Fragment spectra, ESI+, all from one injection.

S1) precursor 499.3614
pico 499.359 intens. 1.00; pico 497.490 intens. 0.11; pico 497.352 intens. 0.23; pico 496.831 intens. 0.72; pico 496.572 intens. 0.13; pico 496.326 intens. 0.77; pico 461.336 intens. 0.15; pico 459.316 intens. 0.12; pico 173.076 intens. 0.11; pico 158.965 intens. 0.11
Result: Not annotated. Retention 12.3 min.

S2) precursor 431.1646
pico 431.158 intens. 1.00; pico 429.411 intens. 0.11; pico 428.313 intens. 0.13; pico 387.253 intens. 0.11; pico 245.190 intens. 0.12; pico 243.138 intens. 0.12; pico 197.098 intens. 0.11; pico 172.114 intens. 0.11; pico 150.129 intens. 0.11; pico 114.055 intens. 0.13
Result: Best ion formula, uncertain: C18H36KN2OS3+. Another ion of the same compound would help confirm this. Retention 12.6 min.

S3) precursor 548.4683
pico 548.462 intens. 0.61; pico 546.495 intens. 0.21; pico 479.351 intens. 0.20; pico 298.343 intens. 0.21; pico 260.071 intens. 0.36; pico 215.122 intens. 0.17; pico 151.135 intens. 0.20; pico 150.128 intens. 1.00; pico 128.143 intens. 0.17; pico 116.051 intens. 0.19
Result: Low-mass fragments fit 150.128 C10H16N+, 128.143 C8H18N+. Retention 13.5 min.

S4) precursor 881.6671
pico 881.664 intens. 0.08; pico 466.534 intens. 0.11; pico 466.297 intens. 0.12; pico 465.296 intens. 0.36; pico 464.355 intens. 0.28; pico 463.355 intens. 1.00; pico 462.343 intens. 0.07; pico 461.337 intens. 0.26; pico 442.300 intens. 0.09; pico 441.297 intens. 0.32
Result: Best ion formula, uncertain: C48H95N2NaO8P+. Another ion of the same compound would help confirm this. (p = 0.56). Retention 13.6 min.

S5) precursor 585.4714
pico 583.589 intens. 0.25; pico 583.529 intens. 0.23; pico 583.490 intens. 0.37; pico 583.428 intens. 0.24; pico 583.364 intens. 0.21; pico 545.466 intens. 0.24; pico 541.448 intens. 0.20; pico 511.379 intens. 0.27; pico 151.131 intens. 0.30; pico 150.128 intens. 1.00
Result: Low-mass fragments fit 150.128 C10H16N+. Retention 14.0 min.

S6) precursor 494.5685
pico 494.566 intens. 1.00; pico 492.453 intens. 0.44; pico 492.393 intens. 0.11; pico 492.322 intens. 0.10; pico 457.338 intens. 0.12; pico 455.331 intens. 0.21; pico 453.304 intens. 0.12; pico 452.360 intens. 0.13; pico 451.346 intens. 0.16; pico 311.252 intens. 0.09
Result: No annotation. Retention 14.0 min.

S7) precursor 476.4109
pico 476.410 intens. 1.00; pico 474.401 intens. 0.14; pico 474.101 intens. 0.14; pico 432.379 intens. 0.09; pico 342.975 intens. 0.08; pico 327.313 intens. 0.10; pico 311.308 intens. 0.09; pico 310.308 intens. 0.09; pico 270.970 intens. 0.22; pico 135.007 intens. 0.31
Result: No confident match or formula. Retention 14.2 min.

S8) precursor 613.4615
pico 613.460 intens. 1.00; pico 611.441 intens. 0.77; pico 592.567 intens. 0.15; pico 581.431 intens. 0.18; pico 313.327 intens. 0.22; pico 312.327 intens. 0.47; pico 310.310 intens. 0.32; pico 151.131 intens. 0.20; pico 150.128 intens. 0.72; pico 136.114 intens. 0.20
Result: Mass differences fit CH4O to 581.431. Retention 14.4 min.

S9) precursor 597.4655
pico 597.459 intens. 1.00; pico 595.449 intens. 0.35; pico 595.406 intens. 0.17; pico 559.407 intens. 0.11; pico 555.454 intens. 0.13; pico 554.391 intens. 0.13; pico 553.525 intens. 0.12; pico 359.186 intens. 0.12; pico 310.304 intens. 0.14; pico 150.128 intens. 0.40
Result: Mass differences fit C2H2O to 555.454. Low-mass fragments fit 150.128 C10H16N+. Retention 14.4 min.

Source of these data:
Organism: Fusobacterium nucleatum
Acquired on: maXis
Run details: material: biofilm extract
Title: LCMS data from oral isolates during in vitro metabolism of sugar and lactate
Accession: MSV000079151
